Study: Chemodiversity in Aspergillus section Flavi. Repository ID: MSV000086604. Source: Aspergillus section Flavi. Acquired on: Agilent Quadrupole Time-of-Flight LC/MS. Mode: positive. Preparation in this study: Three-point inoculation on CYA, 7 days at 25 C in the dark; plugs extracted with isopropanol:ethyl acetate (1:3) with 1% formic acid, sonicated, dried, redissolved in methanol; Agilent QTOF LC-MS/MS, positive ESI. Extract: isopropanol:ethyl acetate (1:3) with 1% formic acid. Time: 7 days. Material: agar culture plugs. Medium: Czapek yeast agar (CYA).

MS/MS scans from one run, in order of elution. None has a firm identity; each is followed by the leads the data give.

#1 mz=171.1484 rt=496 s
46.0643 70 C2H8N+ (C7H11NO lost)
53.9386 17
72.0428 24
86.0154 3
88.9797 4
89.0540 9
89.0705 40 C3H9N2O+ (C6H10 lost)
94.9700 5
129.9865 6
171.1490 100 C9H19N2O+ precursor
Best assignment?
Likely formula C9H18N2O ([M+H]+, ion C9H19N2O+). Class: Organic carbonic acids and derivatives. This scan alone may not settle the call.
Candidates for C9H18N2O [M+H]+, with the chance of each: 3-Cyclohexyl-1,1-dimethylurea, CN(C)C(=O)NC1CCCCC1, p=35% | not listed, p=65%

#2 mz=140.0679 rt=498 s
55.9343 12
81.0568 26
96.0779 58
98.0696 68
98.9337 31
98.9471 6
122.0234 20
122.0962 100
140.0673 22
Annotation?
Best ion formula, uncertain: C5H11NNaO2+. This scan alone may not settle the call.

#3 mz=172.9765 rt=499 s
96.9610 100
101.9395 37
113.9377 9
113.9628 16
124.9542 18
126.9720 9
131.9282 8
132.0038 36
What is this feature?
Reads as inorganic or metal-containing ion.

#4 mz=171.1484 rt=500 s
46.0653 57 C2H8N+ (C7H11NO lost)
72.0434 31 C3H6NO+ (C6H13N lost)
74.0233 5
85.9957 3
88.9497 8
89.0708 69 C3H9N2O+ (C6H10 lost)
103.9382 7
129.0632 13
143.0319 10
171.1474 100 C9H19N2O+ precursor
What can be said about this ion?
Tentatively 3-Cyclohexyl-1,1-dimethylurea, CN(C)C(=O)NC1CCCCC1 (C9H18N2O, [M+H]+). Class: Organic carbonic acids and derivatives.
Candidates for C9H18N2O [M+H]+, with the chance of each: 3-Cyclohexyl-1,1-dimethylurea, CN(C)C(=O)NC1CCCCC1, p=70% | not listed, p=30%

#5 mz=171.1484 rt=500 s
46.0652 58 C2H8N+ (C7H11NO lost)
53.9389 13
55.0537 67 C4H7+ (C5H12N2O lost)
72.0429 100
83.0849 43 C6H11+ (piece *C1CCCCC1)
88.9804 8
89.0708 44 C3H9N2O+ (C6H10 lost)
89.1060 3
95.9736 27
171.1474 7 C9H19N2O+ precursor
Which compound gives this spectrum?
[M+H]+ of C9H18N2O, probably 3-Cyclohexyl-1,1-dimethylurea, CN(C)C(=O)NC1CCCCC1. Class: Organic carbonic acids and derivatives.
Candidates for C9H18N2O [M+H]+, with the chance of each: 3-Cyclohexyl-1,1-dimethylurea, CN(C)C(=O)NC1CCCCC1, p=73% | not listed, p=27%

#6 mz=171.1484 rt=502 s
46.0644 18 C2H8N+ (C7H11NO lost)
55.0544 7 C4H7+ (C5H12N2O lost)
72.0442 100 C3H6NO+ (C6H13N lost)
83.0847 13 C6H11+ (piece *C1CCCCC1)
89.0718 4
153.1031 24
What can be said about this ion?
[M+H]+ of C9H18N2O, probably 3-Cyclohexyl-1,1-dimethylurea, CN(C)C(=O)NC1CCCCC1. Class: Organic carbonic acids and derivatives.
Candidates for C9H18N2O [M+H]+, with the chance of each: 3-Cyclohexyl-1,1-dimethylurea, CN(C)C(=O)NC1CCCCC1, p=71% | not listed, p=29%

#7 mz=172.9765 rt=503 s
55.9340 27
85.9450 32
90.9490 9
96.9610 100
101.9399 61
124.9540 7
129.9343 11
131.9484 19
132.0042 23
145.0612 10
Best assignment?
Reads as inorganic or metal-containing ion.

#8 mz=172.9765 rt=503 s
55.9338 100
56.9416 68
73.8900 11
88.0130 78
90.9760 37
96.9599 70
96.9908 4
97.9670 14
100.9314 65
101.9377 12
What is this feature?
Reads as inorganic or metal-containing ion.

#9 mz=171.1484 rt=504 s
46.0648 20 C2H8N+ (C7H11NO lost)
72.0434 47 C3H6NO+ (C6H13N lost)
73.0782 4
83.0847 5 C6H11+ (C3H8N2O lost)
86.0177 10
89.0701 35 C3H9N2O+ (C6H10 lost)
97.9619 10
130.0067 23
157.0715 2
171.1487 100 C9H19N2O+ precursor
Identity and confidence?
Tentatively 3-Cyclohexyl-1,1-dimethylurea, CN(C)C(=O)NC1CCCCC1 (C9H18N2O, [M+H]+). Class: Organic carbonic acids and derivatives.
Candidates for C9H18N2O [M+H]+, with the chance of each: 3-Cyclohexyl-1,1-dimethylurea, CN(C)C(=O)NC1CCCCC1, p=70% | not listed, p=30%

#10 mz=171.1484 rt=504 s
46.0649 39 C2H8N+ (C7H11NO lost)
47.0669 12
55.0536 96 C4H7+ (C5H12N2O lost)
67.0545 25 C5H7+ (C4H12N2O lost)
72.0443 100 C3H6NO+ (C6H13N lost)
83.0842 15
83.9484 14
89.0708 13 C3H9N2O+ (C6H10 lost)
104.9584 14
109.0990 9
Identity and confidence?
[M+H]+ of C9H18N2O, probably 3-Cyclohexyl-1,1-dimethylurea, CN(C)C(=O)NC1CCCCC1. Class: Organic carbonic acids and derivatives.
Candidates for C9H18N2O [M+H]+, with the chance of each: 3-Cyclohexyl-1,1-dimethylurea, CN(C)C(=O)NC1CCCCC1, p=71% | not listed, p=29%

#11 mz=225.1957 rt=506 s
44.0129 12 CH2NO+ (C12H23N lost)
44.0722 5
53.0382 9 C4H5+ (C9H20N2O lost)
55.0163 10
55.0537 100 C4H7+ (C9H18N2O lost)
61.0390 31
83.0844 6 C6H11+ (piece *C1CCCCC1)
135.0914 13
138.1515 4
143.1156 7
Annotation?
[M+H]+ of C13H24N2O, probably Dicyclohexylurea, O=C(NC1CCCCC1)NC1CCCCC1. This scan alone may not settle the call.
Candidates for C13H24N2O [M+H]+, with the chance of each: Dicyclohexylurea, O=C(NC1CCCCC1)NC1CCCCC1, p=78% | not listed, p=22%

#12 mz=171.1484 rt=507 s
46.0651 51 C2H8N+ (C7H11NO lost)
47.0670 4
71.8807 6
72.0456 26
83.0482 10 C5H7O+ (C4H12N2 lost)
83.9480 2
89.0710 75 C3H9N2O+ (C6H10 lost)
130.0064 4
171.1498 100 C9H19N2O+ precursor
Best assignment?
[M+H]+ of C9H18N2O, probably 3-Cyclohexyl-1,1-dimethylurea, CN(C)C(=O)NC1CCCCC1. Class: Organic carbonic acids and derivatives.
Candidates for C9H18N2O [M+H]+, with the chance of each: 3-Cyclohexyl-1,1-dimethylurea, CN(C)C(=O)NC1CCCCC1, p=70% | not listed, p=30%

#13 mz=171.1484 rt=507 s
46.0651 60 C2H8N+ (C7H11NO lost)
55.0538 13 C4H7+ (C5H12N2O lost)
56.0564 24
59.0573 4
72.0451 68 C3H6NO+ (C6H13N lost)
88.9805 43
89.0707 100 C3H9N2O+ (C6H10 lost)
111.9437 19
171.1476 33 C9H19N2O+ precursor
What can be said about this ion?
Likely formula C9H18N2O ([M+H]+, ion C9H19N2O+). This scan alone may not settle the call.
Candidates for C9H18N2O [M+H]+, with the chance of each: 3-Cyclohexyl-1,1-dimethylurea, CN(C)C(=O)NC1CCCCC1, p=29% | not listed, p=71%

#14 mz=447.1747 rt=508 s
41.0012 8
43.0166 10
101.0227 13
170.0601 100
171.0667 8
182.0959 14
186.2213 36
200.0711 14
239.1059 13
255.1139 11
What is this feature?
Small ions: 101.0227 C4H5O3+.

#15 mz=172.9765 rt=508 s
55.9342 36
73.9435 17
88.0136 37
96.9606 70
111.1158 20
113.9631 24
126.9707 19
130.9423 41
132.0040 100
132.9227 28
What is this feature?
Reads as inorganic or metal-containing ion.

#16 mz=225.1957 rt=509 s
43.0177 22 C2H3O+ (C11H22N2 lost)
55.0539 100 C4H7+ (C9H18N2O lost)
61.0390 30
80.0497 5 C5H6N+ (C8H19NO lost)
95.0745 7
105.0691 23 C8H9+ (C5H16N2O lost)
108.0800 8 C7H10N+ (C6H15NO lost)
149.0695 16
149.1100 21
164.0961 9
Annotation?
[M+H]+ of C13H24N2O; a weak lead is Dicyclohexylurea, O=C(NC1CCCCC1)NC1CCCCC1 or something close to it.
Candidates for C13H24N2O [M+H]+, with the chance of each: Dicyclohexylurea, O=C(NC1CCCCC1)NC1CCCCC1, p=33% | not listed, p=67%

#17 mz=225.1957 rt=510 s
55.0539 48 C4H7+ (C9H18N2O lost)
60.0800 44 C3H10N+ (C10H15NO lost)
61.0397 71
83.0856 80 C6H11+ (C7H14N2O lost)
98.9614 22
100.1116 100 C6H14N+ (C7H11NO lost)
143.1200 27
179.1520 33
193.1335 50
225.1960 32 C13H25N2O+ precursor
What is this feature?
Tentatively Dicyclohexylurea, O=C(NC1CCCCC1)NC1CCCCC1 (C13H24N2O, [M+H]+). Class: Organic carbonic acids and derivatives.
Candidates for C13H24N2O [M+H]+, with the chance of each: Dicyclohexylurea, O=C(NC1CCCCC1)NC1CCCCC1, p=67% | 1-cyclohexyl-3-(cyclopentylmethyl)urea, O=C(NCC1CCCC1)NC1CCCCC1, p=4% | not listed, p=29%

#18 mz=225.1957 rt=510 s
55.0541 100 C4H7+ (C9H18N2O lost)
61.0390 64
95.0613 11
109.0735 15
115.0551 23
131.0845 17
135.0905 17
150.0801 11
151.0858 17
175.1236 16
Best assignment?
[M+H]+ of C13H24N2O; a weak lead is Dicyclohexylurea, O=C(NC1CCCCC1)NC1CCCCC1 or something close to it.
Candidates for C13H24N2O [M+H]+, with the chance of each: Dicyclohexylurea, O=C(NC1CCCCC1)NC1CCCCC1, p=42% | not listed, p=58%

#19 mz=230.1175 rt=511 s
42.0336 100 C2H4N+ (C12H12O2 lost)
55.0544 53 C4H7+ (C10H9NO2 lost)
55.0693 8
69.0690 56 C5H9+ (C9H7NO2 lost)
89.0395 52
91.0541 60 C7H7+ (C7H9NO2 lost)
116.0499 72 C8H6N+ (C6H10O2 lost)
118.0645 48 C8H8N+ (C6H8O2 lost)
144.0432 35 C9H6NO+ (C5H10O lost)
182.2011 25
Annotation?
Likely formula C14H15NO2 ([M+H]+, ion C14H16NO2+). Class: Indoles and derivatives.
Candidates for C14H15NO2 [M+H]+, with the chance of each: 3-methylbut-2-enyl 1H-indole-3-carboxylate, CC(C)=CCOC(=O)c1c[nH]c2ccccc12, p=26% | cyclopentyl 1H-indole-3-carboxylate, O=C(OC1CCCC1)c1c[nH]c2ccccc12, p=3% | not listed, p=71%

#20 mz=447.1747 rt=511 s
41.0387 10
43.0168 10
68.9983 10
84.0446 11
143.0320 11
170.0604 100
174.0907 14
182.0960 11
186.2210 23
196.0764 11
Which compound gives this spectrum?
Small ions: 84.0446 C4H6NO+, 41.0387 C3H5+.

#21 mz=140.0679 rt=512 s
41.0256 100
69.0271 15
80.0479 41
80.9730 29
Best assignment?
Best ion formula, uncertain: C5H11NNaO2+. This scan alone may not settle the call.

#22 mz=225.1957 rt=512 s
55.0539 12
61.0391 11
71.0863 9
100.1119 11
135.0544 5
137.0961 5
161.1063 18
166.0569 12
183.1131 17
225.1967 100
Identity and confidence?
Best ion formula, uncertain: C13H25N2O+.

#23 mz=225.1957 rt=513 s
41.0374 22
44.0133 53 CH2NO+ (C12H23N lost)
55.0537 100 C4H7+ (C9H18N2O lost)
61.0395 87
105.9056 54
108.0664 38
121.0723 14
143.0691 19
149.0709 37
193.1338 24
Which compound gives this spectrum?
Tentatively Dicyclohexylurea, O=C(NC1CCCCC1)NC1CCCCC1 (C13H24N2O, [M+H]+). Class: Organic carbonic acids and derivatives.
Candidates for C13H24N2O [M+H]+, with the chance of each: Dicyclohexylurea, O=C(NC1CCCCC1)NC1CCCCC1, p=67% | not listed, p=33%

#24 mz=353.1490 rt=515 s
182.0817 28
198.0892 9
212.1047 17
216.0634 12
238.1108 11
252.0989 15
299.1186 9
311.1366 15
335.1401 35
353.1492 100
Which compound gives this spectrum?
Likely formula C20H20N2O4 ([M+H]+, ion C20H21N2O4+).

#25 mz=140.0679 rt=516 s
50.0137 33
53.0379 100 C4H5+ (CH6NNaO2 lost)
55.0532 72 C4H7+ (CH4NNaO2 lost)
77.0417 3
Annotation?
Likely formula C5H11NO2 ([M+Na]+, ion C5H11NNaO2+). This scan alone may not settle the call.
Candidates for C5H11NO2 [M+Na]+, with the chance of each: VALINE, CC(C)C(N)C(=O)O, p=26% | Amyl nitrite, CC(C)CCON=O, p=3% | Isovaline, CCC(C)(N)C(=O)O, p=3% | not listed, p=68%

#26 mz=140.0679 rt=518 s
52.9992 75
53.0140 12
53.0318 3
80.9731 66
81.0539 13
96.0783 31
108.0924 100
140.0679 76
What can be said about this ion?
Best ion formula, uncertain: C5H11NNaO2+. This scan alone may not settle the call.

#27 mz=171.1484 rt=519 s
44.9903 28
46.0655 100 C2H8N+ (C7H11NO lost)
53.9394 34
72.0435 89 C3H6NO+ (C6H13N lost)
89.0708 71 C3H9N2O+ (C6H10 lost)
113.9342 7
123.8557 4
154.1293 16
171.1475 64 C9H19N2O+ precursor
Annotation?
[M+H]+ of C9H18N2O, probably 3-Cyclohexyl-1,1-dimethylurea, CN(C)C(=O)NC1CCCCC1. Class: Organic carbonic acids and derivatives.
Candidates for C9H18N2O [M+H]+, with the chance of each: 3-Cyclohexyl-1,1-dimethylurea, CN(C)C(=O)NC1CCCCC1, p=70% | not listed, p=30%

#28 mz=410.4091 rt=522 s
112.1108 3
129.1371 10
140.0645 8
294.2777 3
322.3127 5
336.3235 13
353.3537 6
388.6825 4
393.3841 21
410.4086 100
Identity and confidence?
Probably FA 18:1 amide of spermidine, C25H51N3O, as [M+H]+.

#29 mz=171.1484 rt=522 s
44.9905 22
46.0650 51 C2H8N+ (C7H11NO lost)
72.0421 3
83.9475 3
89.0700 37 C3H9N2O+ (C6H10 lost)
94.9664 2
97.0643 10 C6H9O+ (C3H10N2 lost)
171.1493 100 C9H19N2O+ precursor
What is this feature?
Likely formula C9H18N2O ([M+H]+, ion C9H19N2O+). This scan alone may not settle the call.
Candidates for C9H18N2O [M+H]+, with the chance of each: 3-Cyclohexyl-1,1-dimethylurea, CN(C)C(=O)NC1CCCCC1, p=32% | not listed, p=68%

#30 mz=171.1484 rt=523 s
46.0649 19 C2H8N+ (C7H11NO lost)
55.0535 100 C4H7+ (C5H12N2O lost)
55.0818 4
72.0433 53 C3H6NO+ (C6H13N lost)
83.0851 16 C6H11+ (piece *C1CCCCC1)
88.9806 11
89.0702 19 C3H9N2O+ (C6H10 lost)
Identity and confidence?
[M+H]+ of C9H18N2O, probably 3-Cyclohexyl-1,1-dimethylurea, CN(C)C(=O)NC1CCCCC1. Class: Organic carbonic acids and derivatives.
Candidates for C9H18N2O [M+H]+, with the chance of each: 3-Cyclohexyl-1,1-dimethylurea, CN(C)C(=O)NC1CCCCC1, p=72% | not listed, p=28%

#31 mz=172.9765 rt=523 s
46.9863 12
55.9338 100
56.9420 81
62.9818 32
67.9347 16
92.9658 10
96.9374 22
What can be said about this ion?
Reads as inorganic or metal-containing ion.

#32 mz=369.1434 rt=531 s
170.0951 7 C12H12N+ (C8H9NO5 lost)
201.1161 44
202.1211 67 C13H16NO+ (C7H5NO4 lost)
240.0972 9
268.0965 11 C16H14NO3+ (C4H7NO2 lost)
290.1021 10 C15H16NO5+ (C5H5N lost)
323.1387 68 C19H19N2O3+ (CH2O2 lost)
324.1411 21
341.1493 100 C19H21N2O4+ (CO lost)
369.1409 8 C20H21N2O5+ precursor
Best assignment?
Likely formula C20H20N2O5 ([M+H]+, ion C20H21N2O5+).

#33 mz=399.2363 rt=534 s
57.0684 14
71.0846 16 C5H11+
83.0851 42 C6H11+
97.1005 31 C7H13+
139.1466 18
157.1584 100 C10H21O+
199.2062 34
339.1803 41 C18H27O6+ (C3H8O lost)
349.1190 11
399.2350 10 C21H35O7+ precursor
What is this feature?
Best ion formula, uncertain: C21H35O7+.
Candidates for C21H34O7 [M+H]+, with the chance of each: CC(=CC(=O)OCC(O)C1OC(=O)C(O)=C1O)CCCC(C)CCCC(C)C, p=7% | CC(=CC(=O)OC1=C(O)C(=O)OC1C(O)CO)CCCC(C)CCCC(C)C, p=3% | CC(=CC(=O)OC1=C(O)C(C(O)CO)OC1=O)CCCC(C)CCCC(C)C, p=3% | not listed, p=87%

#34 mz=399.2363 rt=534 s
43.0533 48 C3H7+
55.0178 64 C3H3O+
55.0538 100 C4H7+
69.0689 61 C5H9+
83.0855 90 C6H11+
97.1020 38
111.0055 23
123.0053 26
133.0645 22 C9H9O+
169.0130 22 C7H5O5+
What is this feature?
Best ion formula, uncertain: C21H35O7+.
